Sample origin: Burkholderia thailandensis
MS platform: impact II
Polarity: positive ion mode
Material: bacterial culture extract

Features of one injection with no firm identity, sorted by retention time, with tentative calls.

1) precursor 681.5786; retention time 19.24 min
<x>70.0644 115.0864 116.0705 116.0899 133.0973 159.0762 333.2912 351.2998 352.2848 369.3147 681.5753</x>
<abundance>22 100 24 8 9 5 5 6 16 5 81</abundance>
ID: Tentatively CCCCCCCCCCCCCC(CC(=O)NC(CCCN)C(=O)O)OC(=O)CC(O)CCCCCCCC1CC1CCCCCC or a related isomer (C40H76N2O6, [M+H]+). Class: Carboxylic acids and derivatives. (p = 0.53).
Peaks:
  70.0644 C4H8N+
  115.0864 C5H11N2O+
  116.0705 C5H10NO2+
  133.0973 C5H13N2O2+
  159.0762 C6H11N2O3+
  333.2912 C21H37N2O+
  351.2998 C21H39N2O2+
  352.2848 C21H38NO3+
  369.3147 C26H41O+
  681.5753 C40H77N2O6+ precursor
Chance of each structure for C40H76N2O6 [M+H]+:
  CCCCCCCCCCCCCC(CC(=O)NC(CCCN)C(=O)O)OC(=O)C(O)CCCCCCCCC1CC1CCCCCC, p=0.30
  CCCCCCCCCCCCCC(CC(=O)NC(CCCN)C(=O)O)OC(=O)CC(O)CCCCCCCC1CC1CCCCCC, p=0.30
  something else, p=0.40

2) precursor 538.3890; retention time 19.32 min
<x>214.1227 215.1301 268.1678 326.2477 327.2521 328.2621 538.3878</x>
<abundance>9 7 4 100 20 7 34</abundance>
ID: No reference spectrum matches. Ranked ion formulas (unconfirmed): C34H52NO4+ 0.88. Top candidate: [M+H]+ of C34H51NO4. Assuming C34H52NO4+: assigned ions: 326.2477 C22H32NO+, 214.1227 C14H16NO+.

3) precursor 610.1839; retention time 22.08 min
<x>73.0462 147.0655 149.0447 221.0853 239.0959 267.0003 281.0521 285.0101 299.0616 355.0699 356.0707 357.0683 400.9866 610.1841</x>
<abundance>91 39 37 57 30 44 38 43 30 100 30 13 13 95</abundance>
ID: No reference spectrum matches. No confident formula. Small ions: 149.0447 C5H9O5+, 147.0655 C6H11O4+.
